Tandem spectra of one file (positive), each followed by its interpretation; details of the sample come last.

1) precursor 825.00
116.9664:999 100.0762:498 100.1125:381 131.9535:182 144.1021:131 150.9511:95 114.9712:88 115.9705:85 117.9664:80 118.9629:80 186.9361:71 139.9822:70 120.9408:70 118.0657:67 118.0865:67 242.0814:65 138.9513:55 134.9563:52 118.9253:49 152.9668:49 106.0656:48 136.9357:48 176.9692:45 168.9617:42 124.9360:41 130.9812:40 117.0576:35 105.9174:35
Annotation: By mass alone: 144.1021 C7H14NO2+, 118.0865 C5H12NO2+, 118.0657 C8H8N+, 100.1125 C6H14N+, 100.0762 C5H10NO+. Formula: undetermined. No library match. Elutes at 0.7 min.

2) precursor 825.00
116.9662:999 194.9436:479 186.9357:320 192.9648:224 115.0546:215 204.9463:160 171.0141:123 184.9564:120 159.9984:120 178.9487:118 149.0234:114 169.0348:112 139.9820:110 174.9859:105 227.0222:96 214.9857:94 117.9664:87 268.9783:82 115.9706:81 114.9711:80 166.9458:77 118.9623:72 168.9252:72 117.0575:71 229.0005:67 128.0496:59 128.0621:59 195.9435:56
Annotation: By mass alone: 128.0496 C9H6N+, 115.0546 C9H7+. Formula: undetermined. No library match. Elutes at 0.6 min.

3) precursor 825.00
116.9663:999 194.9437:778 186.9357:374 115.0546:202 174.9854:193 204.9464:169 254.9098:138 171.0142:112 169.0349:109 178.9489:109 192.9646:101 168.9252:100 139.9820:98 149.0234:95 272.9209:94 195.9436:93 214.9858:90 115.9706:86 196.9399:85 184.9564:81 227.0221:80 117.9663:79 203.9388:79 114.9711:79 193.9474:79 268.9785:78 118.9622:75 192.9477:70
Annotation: By mass alone: 115.0546 C9H7+. Formula: undetermined. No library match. Elutes at 0.6 min.

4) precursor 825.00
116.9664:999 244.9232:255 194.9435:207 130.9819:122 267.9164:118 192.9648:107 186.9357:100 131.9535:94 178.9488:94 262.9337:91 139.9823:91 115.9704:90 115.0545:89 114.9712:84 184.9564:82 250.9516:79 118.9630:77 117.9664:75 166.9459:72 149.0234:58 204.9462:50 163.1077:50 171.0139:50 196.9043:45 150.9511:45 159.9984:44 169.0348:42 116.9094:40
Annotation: By mass alone: 163.1077 C6H15N2O3+, 115.0545 C9H7+. Formula: undetermined. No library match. Elutes at 0.8 min.

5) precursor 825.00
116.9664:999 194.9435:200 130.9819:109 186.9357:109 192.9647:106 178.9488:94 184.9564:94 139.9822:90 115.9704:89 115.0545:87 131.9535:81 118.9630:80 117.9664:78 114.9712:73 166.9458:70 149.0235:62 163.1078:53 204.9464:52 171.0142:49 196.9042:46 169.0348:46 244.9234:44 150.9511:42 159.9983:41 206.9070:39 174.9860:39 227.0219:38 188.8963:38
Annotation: By mass alone: 163.1078 C6H15N2O3+, 115.0545 C9H7+. Formula: undetermined. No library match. Elutes at 0.8 min.

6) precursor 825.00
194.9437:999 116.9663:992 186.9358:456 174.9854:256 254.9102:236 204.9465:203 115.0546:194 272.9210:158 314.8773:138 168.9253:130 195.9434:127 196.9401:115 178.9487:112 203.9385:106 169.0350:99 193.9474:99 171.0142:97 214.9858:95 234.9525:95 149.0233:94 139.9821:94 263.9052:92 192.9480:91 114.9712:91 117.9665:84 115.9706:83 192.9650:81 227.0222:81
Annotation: By mass alone: 115.0546 C9H7+. Formula: undetermined. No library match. Elutes at 0.6 min.

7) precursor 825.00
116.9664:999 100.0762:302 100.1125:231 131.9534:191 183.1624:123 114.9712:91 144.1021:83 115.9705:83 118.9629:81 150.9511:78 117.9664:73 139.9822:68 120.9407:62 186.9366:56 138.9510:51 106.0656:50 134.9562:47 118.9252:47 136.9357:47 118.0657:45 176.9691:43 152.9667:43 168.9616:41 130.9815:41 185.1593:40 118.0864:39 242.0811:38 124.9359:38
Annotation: By mass alone: 144.1021 C7H14NO2+, 100.1125 C6H14N+, 100.0762 C5H10NO+. Formula: undetermined. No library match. Elutes at 0.7 min.

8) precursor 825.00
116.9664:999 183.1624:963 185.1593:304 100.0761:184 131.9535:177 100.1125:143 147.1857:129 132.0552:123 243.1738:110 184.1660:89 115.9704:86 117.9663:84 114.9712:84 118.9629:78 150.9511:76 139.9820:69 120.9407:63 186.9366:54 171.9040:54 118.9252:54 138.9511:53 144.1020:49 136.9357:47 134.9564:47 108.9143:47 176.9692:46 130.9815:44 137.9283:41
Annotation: By mass alone: 100.1125 C6H14N+, 100.0761 C5H10NO+. Formula: undetermined. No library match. Elutes at 0.7 min.

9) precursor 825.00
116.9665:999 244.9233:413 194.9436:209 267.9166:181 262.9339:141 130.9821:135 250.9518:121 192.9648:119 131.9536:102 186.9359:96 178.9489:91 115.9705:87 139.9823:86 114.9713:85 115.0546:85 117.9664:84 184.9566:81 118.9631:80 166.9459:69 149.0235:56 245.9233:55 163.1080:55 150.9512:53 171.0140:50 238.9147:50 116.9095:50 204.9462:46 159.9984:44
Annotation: By mass alone: 163.1080 C6H15N2O3+, 115.0546 C9H7+. Formula: undetermined. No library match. Elutes at 0.8 min.

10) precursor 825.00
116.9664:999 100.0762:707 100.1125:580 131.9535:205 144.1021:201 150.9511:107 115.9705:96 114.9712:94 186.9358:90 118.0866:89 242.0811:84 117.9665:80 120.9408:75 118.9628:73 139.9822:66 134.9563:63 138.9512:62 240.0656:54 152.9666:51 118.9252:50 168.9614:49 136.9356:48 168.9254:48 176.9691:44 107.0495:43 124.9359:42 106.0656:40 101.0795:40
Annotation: By mass alone: 144.1021 C7H14NO2+, 118.0866 C5H12NO2+, 100.1125 C6H14N+, 100.0762 C5H10NO+. Formula: undetermined. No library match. Elutes at 0.7 min.

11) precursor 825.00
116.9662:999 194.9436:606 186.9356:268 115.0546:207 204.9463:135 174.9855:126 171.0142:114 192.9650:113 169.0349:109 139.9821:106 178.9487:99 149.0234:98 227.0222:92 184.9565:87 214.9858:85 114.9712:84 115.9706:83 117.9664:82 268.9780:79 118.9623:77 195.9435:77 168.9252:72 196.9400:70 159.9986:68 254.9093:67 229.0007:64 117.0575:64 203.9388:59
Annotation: By mass alone: 115.0546 C9H7+. Formula: undetermined. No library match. Elutes at 0.6 min.

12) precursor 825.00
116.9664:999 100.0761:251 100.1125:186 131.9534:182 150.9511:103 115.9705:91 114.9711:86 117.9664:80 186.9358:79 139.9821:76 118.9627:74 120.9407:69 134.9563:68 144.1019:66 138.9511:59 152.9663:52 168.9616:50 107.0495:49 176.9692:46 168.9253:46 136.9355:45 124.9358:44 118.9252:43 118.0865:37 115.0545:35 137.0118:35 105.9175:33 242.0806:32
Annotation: By mass alone: 144.1019 C7H14NO2+, 100.1125 C6H14N+, 100.0761 C5H10NO+. Formula: undetermined. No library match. Elutes at 0.6 min.

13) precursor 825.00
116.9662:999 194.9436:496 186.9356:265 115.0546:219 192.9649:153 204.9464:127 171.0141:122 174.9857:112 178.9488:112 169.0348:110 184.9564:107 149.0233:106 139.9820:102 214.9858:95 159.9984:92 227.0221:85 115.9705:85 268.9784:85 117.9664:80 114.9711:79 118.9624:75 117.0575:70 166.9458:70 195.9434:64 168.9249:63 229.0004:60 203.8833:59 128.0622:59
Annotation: By mass alone: 115.0546 C9H7+. Formula: undetermined. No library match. Elutes at 0.6 min.

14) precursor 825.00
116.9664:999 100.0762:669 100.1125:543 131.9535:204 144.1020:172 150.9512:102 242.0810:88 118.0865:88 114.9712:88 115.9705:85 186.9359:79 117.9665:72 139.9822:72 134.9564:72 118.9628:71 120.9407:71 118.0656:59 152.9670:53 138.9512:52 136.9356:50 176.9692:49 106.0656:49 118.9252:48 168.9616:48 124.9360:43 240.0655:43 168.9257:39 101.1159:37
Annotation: By mass alone: 144.1020 C7H14NO2+, 118.0865 C5H12NO2+, 118.0656 C8H8N+, 100.1125 C6H14N+, 100.0762 C5H10NO+. Formula: undetermined. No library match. Elutes at 0.7 min.

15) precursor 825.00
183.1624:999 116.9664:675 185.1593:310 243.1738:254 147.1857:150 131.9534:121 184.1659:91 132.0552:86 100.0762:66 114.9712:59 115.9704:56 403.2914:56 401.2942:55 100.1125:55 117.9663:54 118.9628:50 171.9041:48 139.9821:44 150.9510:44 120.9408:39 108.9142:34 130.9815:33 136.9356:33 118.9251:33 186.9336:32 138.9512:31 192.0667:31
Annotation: By mass alone: 100.1125 C6H14N+, 100.0762 C5H10NO+. Formula: undetermined. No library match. Elutes at 0.7 min.

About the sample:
Instrument: Q Exactive HF
Preparation in this study: Natural product mixture at 5 ug/mL; Q Exactive HF; acquisition modes DDA, DIA (SWATH-like) and AIF.
Run type: standard
Method: all-ion fragmentation (AIF), Q Exactive HF
Material: mixture of natural product standards
Dose: 5 ug/mL
Data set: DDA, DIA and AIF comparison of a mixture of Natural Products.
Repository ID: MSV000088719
